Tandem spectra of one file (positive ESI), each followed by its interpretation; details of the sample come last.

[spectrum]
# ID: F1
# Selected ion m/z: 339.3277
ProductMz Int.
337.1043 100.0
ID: Composition C22H43O2+; not identified further. A better scan would help confirm this. Some main peaks are unassigned, so the spectrum may be mixed. RT = 5.4 min

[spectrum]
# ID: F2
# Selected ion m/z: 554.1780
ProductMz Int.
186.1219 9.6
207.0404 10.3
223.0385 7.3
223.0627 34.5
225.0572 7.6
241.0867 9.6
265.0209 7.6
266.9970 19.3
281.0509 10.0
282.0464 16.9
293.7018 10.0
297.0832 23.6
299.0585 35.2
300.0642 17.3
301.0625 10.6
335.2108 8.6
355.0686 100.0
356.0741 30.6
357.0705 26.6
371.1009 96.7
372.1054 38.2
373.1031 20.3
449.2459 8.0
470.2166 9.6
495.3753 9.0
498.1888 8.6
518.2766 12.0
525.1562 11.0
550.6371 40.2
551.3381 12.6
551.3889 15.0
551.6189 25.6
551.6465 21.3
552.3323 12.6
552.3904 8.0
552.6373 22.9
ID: Reads as siloxane background ion. A better scan would help confirm this. RT = 5.4 min

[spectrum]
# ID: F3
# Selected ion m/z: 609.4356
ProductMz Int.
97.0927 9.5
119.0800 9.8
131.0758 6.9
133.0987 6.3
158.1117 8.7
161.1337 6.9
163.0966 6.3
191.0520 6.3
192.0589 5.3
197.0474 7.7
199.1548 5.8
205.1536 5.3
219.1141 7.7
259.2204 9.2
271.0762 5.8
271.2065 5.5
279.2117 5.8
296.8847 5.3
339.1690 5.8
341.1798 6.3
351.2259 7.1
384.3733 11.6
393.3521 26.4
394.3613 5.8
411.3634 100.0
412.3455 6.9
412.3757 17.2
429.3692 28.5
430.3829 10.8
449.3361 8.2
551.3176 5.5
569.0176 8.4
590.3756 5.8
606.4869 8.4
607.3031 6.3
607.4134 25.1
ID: Ion formula probably C35H61O8+. RT = 5.4 min.
Annotated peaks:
- 429.3692 = C29H49O2+
- 411.3634 = C29H47O+
- 279.2117 = C21H27+
- 271.2065 = C19H27O+
- 219.1141 = C17H15+
- 163.0966 = C7H15O4+

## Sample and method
Organism: Homo sapiens
MS platform: maXis
Clinical group: healthy
Material: feces
Data set: DrugMetabolism
Keywords: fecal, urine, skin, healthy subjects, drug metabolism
